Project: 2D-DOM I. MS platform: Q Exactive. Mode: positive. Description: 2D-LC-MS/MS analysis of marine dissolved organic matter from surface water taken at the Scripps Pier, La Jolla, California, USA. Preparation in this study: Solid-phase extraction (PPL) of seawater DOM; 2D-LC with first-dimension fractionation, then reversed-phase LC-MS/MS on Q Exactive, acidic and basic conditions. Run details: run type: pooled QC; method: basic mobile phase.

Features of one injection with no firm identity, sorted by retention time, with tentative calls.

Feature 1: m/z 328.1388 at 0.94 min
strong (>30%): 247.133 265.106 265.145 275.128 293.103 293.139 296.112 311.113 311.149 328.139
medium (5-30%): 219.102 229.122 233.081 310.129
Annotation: Composition C15H22NO7+; not identified further.
Peak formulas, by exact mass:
m/z 219.102 C13H15O3+
m/z 233.081 C13H13O4+
m/z 293.103 C15H17O6+
m/z 310.129 C15H20NO6+
m/z 311.113 C15H19O7+
m/z 328.139 precursor

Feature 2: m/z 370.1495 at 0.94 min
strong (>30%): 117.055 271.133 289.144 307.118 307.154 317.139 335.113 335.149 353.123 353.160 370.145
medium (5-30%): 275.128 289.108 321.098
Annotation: Ion C17H24NO8+, likely [M+NH4]+ of C17H20O8; structure open.
Peak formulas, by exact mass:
m/z 117.055 C5H9O3+
m/z 275.128 C16H19O4+
m/z 289.108 C16H17O5+
m/z 307.118 C16H19O6+
m/z 321.098 C16H17O7+
m/z 335.113 C17H19O7+
m/z 353.123 C17H21O8+

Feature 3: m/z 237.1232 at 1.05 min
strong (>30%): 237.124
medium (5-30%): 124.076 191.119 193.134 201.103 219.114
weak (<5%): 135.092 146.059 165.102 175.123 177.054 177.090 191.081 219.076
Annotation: Ion C12H17N2O3+, likely [M+H]+ of C12H16N2O3; structure open.
Peak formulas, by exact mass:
m/z 124.076 C7H10NO+
m/z 135.092 C8H11N2+
m/z 165.102 C9H13N2O+
m/z 175.123 C11H15N2+
m/z 177.054 C10H9O3+
m/z 191.081 C10H11N2O2+
m/z 191.119 C11H15N2O+
m/z 193.134 C11H17N2O+
m/z 201.103 C12H13N2O+
m/z 219.114 C12H15N2O2+
m/z 237.124 precursor

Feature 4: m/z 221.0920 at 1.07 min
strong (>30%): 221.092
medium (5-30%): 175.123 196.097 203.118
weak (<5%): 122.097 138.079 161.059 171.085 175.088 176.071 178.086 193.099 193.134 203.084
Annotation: Composition C11H13N2O3+; not identified further. This ion alone may not settle the call.

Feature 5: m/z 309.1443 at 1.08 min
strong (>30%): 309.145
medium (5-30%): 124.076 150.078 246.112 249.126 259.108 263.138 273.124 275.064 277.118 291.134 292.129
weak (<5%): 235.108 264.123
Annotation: Ion C15H21N2O5+, likely [M+H]+ of C15H20N2O5; structure open.
Peak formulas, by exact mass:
m/z 124.076 C7H10NO+
m/z 235.108 C12H15N2O3+
m/z 246.112 C14H16NO3+
m/z 259.108 C14H15N2O3+
m/z 273.124 C15H17N2O3+
m/z 277.118 C14H17N2O4+
m/z 291.134 C15H19N2O4+
m/z 309.145 precursor

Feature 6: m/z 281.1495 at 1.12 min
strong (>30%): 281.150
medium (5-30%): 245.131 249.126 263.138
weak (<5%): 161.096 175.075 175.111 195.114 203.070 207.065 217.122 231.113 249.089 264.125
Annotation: Best ion formula, uncertain: C14H21N2O4+.

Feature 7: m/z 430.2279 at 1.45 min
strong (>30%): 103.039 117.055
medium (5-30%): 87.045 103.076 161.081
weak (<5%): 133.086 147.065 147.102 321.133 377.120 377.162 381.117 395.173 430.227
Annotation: Tentatively COC(=O)COCCOCCOCCOCCOCCOCCOCC(=O)O or a related isomer (C17H32O11, [M+NH4]+).
Peak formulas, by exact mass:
m/z 87.045 C4H7O2+
m/z 103.039 C4H7O3+
m/z 103.076 C5H11O2+
m/z 117.055 C5H9O3+
m/z 161.081 C7H13O4+
m/z 430.227 precursor
Possible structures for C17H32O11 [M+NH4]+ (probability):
COC(=O)COCCOCCOCCOCCOCCOCCOCC(=O)O (0.44)
not listed (0.56)

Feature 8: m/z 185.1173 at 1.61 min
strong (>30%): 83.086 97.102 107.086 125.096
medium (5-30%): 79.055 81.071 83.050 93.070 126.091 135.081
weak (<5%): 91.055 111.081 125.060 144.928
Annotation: Tentatively COC(=O)CCCCCCCC(=O)O (C10H18O4, [M+H-H2O]+).
Peak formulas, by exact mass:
m/z 79.055 C6H7+
m/z 81.071 C6H9+
m/z 83.050 C5H7O+
m/z 83.086 C6H11+
m/z 93.070 C7H9+
m/z 97.102 C7H13+
m/z 107.086 C8H11+
m/z 111.081 C7H11O+
m/z 125.096 C8H13O+
m/z 135.081 C9H11O+
Possible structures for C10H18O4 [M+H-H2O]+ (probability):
COC(=O)CCCCCCCC(=O)O (0.60)
Sebacic acid, O=C(O)CCCCCCCCC(=O)O (0.06)
not listed (0.34)

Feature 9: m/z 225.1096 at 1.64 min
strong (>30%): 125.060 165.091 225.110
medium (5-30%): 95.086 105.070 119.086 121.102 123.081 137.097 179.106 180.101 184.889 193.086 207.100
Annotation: Tentatively COC(=O)CCCCCCCC(=O)O (C10H18O4, [M+Na]+). This ion alone may not settle the call.
Peak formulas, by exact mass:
m/z 95.086 C7H11+
m/z 105.070 C8H9+
m/z 119.086 C9H11+
m/z 121.102 C9H13+
m/z 123.081 C8H11O+
m/z 125.060 C7H9O2+
m/z 137.097 C9H13O+
m/z 165.091 C10H13O2+
m/z 207.100 C10H16NaO3+
m/z 225.110 precursor

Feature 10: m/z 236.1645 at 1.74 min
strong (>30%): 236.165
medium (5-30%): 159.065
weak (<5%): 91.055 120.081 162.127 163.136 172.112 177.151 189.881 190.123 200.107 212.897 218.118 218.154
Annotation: Best ion formula, uncertain: C14H22NO2+.

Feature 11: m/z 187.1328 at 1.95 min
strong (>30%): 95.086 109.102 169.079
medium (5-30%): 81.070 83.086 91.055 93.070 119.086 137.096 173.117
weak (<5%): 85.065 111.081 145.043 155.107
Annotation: Ion C10H19O3+, likely [M+H]+ of C10H18O3; structure open.
Peak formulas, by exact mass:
m/z 81.070 C6H9+
m/z 83.086 C6H11+
m/z 91.055 C7H7+
m/z 93.070 C7H9+
m/z 95.086 C7H11+
m/z 109.102 C8H13+
m/z 119.086 C9H11+
m/z 137.096 C9H13O+
m/z 173.117 C9H17O3+
Possible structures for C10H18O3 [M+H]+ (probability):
Methyl 9-oxononanoate, COC(=O)CCCCCCCC=O (0.28)
not listed (0.72)

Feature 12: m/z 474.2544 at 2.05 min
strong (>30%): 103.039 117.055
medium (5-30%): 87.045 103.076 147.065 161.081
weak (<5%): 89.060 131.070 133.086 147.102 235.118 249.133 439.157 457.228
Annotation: [M+NH4]+ of C19H36O12, probably COC(=O)COCCOCCOCCOCCOCCOCCOCCOCC(=O)O.
Peak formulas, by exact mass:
m/z 87.045 C4H7O2+
m/z 89.060 C4H9O2+
m/z 103.039 C4H7O3+
m/z 103.076 C5H11O2+
m/z 117.055 C5H9O3+
m/z 147.065 C6H11O4+
m/z 161.081 C7H13O4+
Possible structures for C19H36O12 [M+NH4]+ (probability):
COC(=O)COCCOCCOCCOCCOCCOCCOCCOCC(=O)O (0.72)
not listed (0.28)

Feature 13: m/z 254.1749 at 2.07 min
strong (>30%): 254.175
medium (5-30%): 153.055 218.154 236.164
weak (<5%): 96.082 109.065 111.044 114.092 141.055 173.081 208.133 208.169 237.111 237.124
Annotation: Ion C14H24NO3+, likely [M+H]+ of C14H23NO3; structure open.
Peak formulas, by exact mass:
m/z 96.082 C6H10N+
m/z 109.065 C7H9O+
m/z 111.044 C6H7O2+
m/z 114.092 C6H12NO+
m/z 141.055 C7H9O3+
m/z 153.055 C8H9O3+
m/z 208.133 C12H18NO2+
m/z 208.169 C13H22NO+
m/z 218.154 C14H20NO+
m/z 254.175 precursor

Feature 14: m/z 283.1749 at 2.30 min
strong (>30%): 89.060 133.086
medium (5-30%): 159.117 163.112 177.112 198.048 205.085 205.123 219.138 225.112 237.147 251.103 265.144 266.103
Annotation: Tentatively Hexaethylene glycol, OCCOCCOCCOCCOCCOCCO (C12H26O7, [M+H]+).
Peak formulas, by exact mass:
m/z 89.060 C4H9O2+
m/z 133.086 C6H13O3+
m/z 163.112 C11H15O+
m/z 177.112 C8H17O4+
Possible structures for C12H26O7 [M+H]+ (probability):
Hexaethylene glycol, OCCOCCOCCOCCOCCOCCO (0.62)
not listed (0.38)

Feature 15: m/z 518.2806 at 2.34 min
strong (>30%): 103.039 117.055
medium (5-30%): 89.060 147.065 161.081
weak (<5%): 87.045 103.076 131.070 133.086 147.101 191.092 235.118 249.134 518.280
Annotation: Tentatively COC(=O)COCCOCCOCCOCCOCCOCCOCCOCCOCC(=O)O (C21H40O13, [M+NH4]+). Likely class: Carboxylic acids and derivatives.
Peak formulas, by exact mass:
m/z 87.045 C4H7O2+
m/z 89.060 C4H9O2+
m/z 103.039 C4H7O3+
m/z 103.076 C5H11O2+
m/z 117.055 C5H9O3+
m/z 147.065 C6H11O4+
m/z 161.081 C7H13O4+
m/z 518.280 precursor
Possible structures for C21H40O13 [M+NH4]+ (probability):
COC(=O)COCCOCCOCCOCCOCCOCCOCCOCCOCC(=O)O (0.67)
not listed (0.33)

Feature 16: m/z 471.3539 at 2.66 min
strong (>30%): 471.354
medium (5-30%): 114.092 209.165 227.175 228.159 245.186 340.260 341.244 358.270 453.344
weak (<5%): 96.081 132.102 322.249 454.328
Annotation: [M+H]+ of C24H46N4O5, probably NCCCCCC(=O)NCCCCCC(=O)NCCCCCC(=O)NCCCCCC(=O)O.
Peak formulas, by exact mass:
m/z 96.081 C6H10N+
m/z 114.092 C6H12NO+
m/z 132.102 C6H14NO2+
m/z 209.165 C12H21N2O+
m/z 227.175 C12H23N2O2+
m/z 228.159 C12H22NO3+
m/z 245.186 C12H25N2O3+
m/z 322.249 C18H32N3O2+
m/z 340.260 C18H34N3O3+
m/z 341.244 C18H33N2O4+
m/z 453.344 C24H45N4O4+
m/z 454.328 C24H44N3O5+
m/z 471.354 precursor
Possible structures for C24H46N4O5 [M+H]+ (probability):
NCCCCCC(=O)NCCCCCC(=O)NCCCCCC(=O)NCCCCCC(=O)O (0.77)
not listed (0.23)

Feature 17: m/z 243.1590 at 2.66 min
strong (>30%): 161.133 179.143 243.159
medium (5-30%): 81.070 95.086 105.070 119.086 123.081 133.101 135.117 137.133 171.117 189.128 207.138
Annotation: Ion C13H23O4+, likely [M+H]+ of C13H22O4; structure open.
Peak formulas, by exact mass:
m/z 81.070 C6H9+
m/z 95.086 C7H11+
m/z 105.070 C8H9+
m/z 119.086 C9H11+
m/z 123.081 C8H11O+
m/z 133.101 C10H13+
m/z 135.117 C10H15+
m/z 137.133 C10H17+
m/z 161.133 C12H17+
m/z 171.117 C13H15+
m/z 179.143 C12H19O+
m/z 189.128 C13H17O+
m/z 207.138 C13H19O2+
m/z 243.159 precursor

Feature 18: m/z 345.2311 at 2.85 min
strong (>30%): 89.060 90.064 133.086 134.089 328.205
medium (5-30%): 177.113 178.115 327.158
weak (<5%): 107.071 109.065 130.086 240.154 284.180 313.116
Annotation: [M+NH4]+ of C14H30O8, probably heptaethylene glycol, OCCOCCOCCOCCOCCOCCOCCO. The selected precursor is its M+1 isotope peak.

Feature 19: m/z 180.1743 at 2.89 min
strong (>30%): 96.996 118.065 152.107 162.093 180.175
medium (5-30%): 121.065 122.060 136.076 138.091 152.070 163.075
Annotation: Composition C12H22N+; not identified further. May be an in-source fragment.

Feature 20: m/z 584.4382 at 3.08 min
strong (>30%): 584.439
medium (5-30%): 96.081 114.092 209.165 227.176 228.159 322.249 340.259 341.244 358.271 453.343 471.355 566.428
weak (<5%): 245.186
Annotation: [M+H]+ of C30H57N5O6, probably NCCCCCC(=O)NCCCCCC(=O)NCCCCCC(=O)NCCCCCC(=O)NCCCCCC(=O)O.
Peak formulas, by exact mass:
m/z 96.081 C6H10N+
m/z 114.092 C6H12NO+
m/z 209.165 C12H21N2O+
m/z 227.176 C12H23N2O2+
m/z 228.159 C12H22NO3+
m/z 245.186 C12H25N2O3+
m/z 322.249 C18H32N3O2+
m/z 340.259 C18H34N3O3+
m/z 341.244 C18H33N2O4+
m/z 358.271 C18H36N3O4+
m/z 471.355 C24H47N4O5+
m/z 566.428 C30H56N5O5+
m/z 584.439 precursor
Possible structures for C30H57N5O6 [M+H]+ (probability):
NCCCCCC(=O)NCCCCCC(=O)NCCCCCC(=O)NCCCCCC(=O)NCCCCCC(=O)O (0.80)
not listed (0.20)

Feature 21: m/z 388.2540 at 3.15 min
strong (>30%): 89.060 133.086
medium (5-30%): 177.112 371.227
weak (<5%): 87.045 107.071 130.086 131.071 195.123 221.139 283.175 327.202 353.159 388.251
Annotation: [M+NH4]+ of C16H34O9, probably Octaethylene glycol, OCCOCCOCCOCCOCCOCCOCCOCCO.
Peak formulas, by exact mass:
m/z 89.060 C4H9O2+
m/z 133.086 C6H13O3+
m/z 177.112 C8H17O4+
m/z 371.227 C16H35O9+
m/z 388.251 precursor
Possible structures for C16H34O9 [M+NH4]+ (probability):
Octaethylene glycol, OCCOCCOCCOCCOCCOCCOCCOCCO (0.90)
not listed (0.10)

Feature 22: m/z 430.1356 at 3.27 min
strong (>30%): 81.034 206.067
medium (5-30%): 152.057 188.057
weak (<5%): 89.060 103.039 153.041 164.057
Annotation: Small ions: 81.034 C5H5O+.

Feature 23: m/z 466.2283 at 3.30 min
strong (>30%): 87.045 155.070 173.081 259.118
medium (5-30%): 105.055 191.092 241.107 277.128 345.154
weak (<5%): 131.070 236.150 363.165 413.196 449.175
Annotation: [M+NH4]+ of C20H32O11, probably CC(O)CC(=O)OC(C)CC(=O)OC(C)CC(=O)OC(C)CC(=O)OC(C)CC(=O)O.
Peak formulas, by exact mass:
m/z 87.045 C4H7O2+
m/z 105.055 C4H9O3+
m/z 155.070 C8H11O3+
m/z 173.081 C8H13O4+
m/z 191.092 C8H15O5+
m/z 259.118 C12H19O6+
m/z 277.128 C12H21O7+
m/z 345.154 C16H25O8+
Possible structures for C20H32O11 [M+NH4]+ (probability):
CC(O)CC(=O)OC(C)CC(=O)OC(C)CC(=O)OC(C)CC(=O)OC(C)CC(=O)O (0.74)
not listed (0.26)

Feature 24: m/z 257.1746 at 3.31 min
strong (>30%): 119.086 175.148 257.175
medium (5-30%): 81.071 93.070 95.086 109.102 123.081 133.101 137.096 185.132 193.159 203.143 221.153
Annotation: Ion C14H25O4+, likely [M+H]+ of C14H24O4; structure open.
Peak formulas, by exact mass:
m/z 81.071 C6H9+
m/z 93.070 C7H9+
m/z 95.086 C7H11+
m/z 109.102 C8H13+
m/z 119.086 C9H11+
m/z 123.081 C8H11O+
m/z 133.101 C10H13+
m/z 137.096 C9H13O+
m/z 175.148 C13H19+
m/z 185.132 C14H17+
m/z 193.159 C13H21O+
m/z 203.143 C14H19O+
m/z 221.153 C14H21O2+
m/z 257.175 precursor

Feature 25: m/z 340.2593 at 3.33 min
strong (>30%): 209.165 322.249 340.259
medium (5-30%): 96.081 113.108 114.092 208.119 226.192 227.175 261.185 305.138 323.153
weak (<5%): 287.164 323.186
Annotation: [M+H]+ of C18H33N3O3, probably O=C1CCCCCNC(=O)CCCCCNC(=O)CCCCCN1. Likely class: Lactams.
Peak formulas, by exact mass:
m/z 96.081 C6H10N+
m/z 113.108 C6H13N2+
m/z 114.092 C6H12NO+
m/z 209.165 C12H21N2O+
m/z 226.192 C12H24N3O+
m/z 227.175 C12H23N2O2+
m/z 261.185 C17H25O2+
m/z 322.249 C18H32N3O2+
m/z 340.259 precursor
Possible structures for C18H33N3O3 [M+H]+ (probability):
O=C1CCCCCNC(=O)CCCCCNC(=O)CCCCCN1 (0.73)
not listed (0.27)

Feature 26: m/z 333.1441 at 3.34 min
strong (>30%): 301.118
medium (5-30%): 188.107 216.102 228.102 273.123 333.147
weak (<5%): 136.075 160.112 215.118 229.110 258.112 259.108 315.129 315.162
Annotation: Ion C17H21N2O5+, likely [M+H]+ of C17H20N2O5; structure open.
Peak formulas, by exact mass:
m/z 188.107 C12H14NO+
m/z 216.102 C13H14NO2+
m/z 228.102 C14H14NO2+
m/z 301.118 C16H17N2O4+
m/z 333.147 precursor

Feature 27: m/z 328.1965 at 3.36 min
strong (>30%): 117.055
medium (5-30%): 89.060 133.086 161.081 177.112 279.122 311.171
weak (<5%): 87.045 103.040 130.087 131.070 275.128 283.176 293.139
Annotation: [M+NH4]+ of C13H26O8, probably COC(=O)COCCOCCOCCOCCOCCO.
Peak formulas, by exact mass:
m/z 89.060 C4H9O2+
m/z 117.055 C5H9O3+
m/z 133.086 C6H13O3+
m/z 161.081 C7H13O4+
m/z 177.112 C8H17O4+
m/z 311.171 C13H27O8+
Possible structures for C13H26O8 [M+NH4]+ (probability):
COC(=O)COCCOCCOCCOCCOCCO (0.72)
not listed (0.28)

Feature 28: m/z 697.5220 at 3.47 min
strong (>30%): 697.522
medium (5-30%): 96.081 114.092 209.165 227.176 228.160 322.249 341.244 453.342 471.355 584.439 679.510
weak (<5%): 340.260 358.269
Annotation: [M+H]+ of C36H68N6O7, probably NCCCCCC(=O)NCCCCCC(=O)NCCCCCC(=O)NCCCCCC(=O)NCCCCCC(=O)NCCCCCC(=O)O.
Peak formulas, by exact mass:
m/z 96.081 C6H10N+
m/z 114.092 C6H12NO+
m/z 209.165 C12H21N2O+
m/z 227.176 C12H23N2O2+
m/z 228.160 C12H22NO3+
m/z 322.249 C16H30N6O+•
m/z 340.260 C18H34N3O3+
m/z 341.244 C18H33N2O4+
m/z 471.355 C24H47N4O5+
m/z 584.439 C30H58N5O6+
m/z 697.522 precursor
Possible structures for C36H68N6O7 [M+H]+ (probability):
NCCCCCC(=O)NCCCCCC(=O)NCCCCCC(=O)NCCCCCC(=O)NCCCCCC(=O)NCCCCCC(=O)O (0.79)
not listed (0.21)

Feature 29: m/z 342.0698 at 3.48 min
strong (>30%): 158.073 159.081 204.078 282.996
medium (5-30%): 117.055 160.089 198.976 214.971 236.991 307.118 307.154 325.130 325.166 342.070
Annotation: Best ion formula, uncertain: C15H21BrNO3+.
Peak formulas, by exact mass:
m/z 117.055 C5H9O3+
m/z 158.073 C11H10O+•
m/z 159.081 C11H11O+
m/z 160.089 C11H12O+•
m/z 198.976 C8H8BrO+
m/z 204.078 C12H12O3+•
m/z 214.971 C8H8BrO2+
m/z 236.991 C11H10BrO+
m/z 282.996 C12H12BrO3+
m/z 342.070 precursor
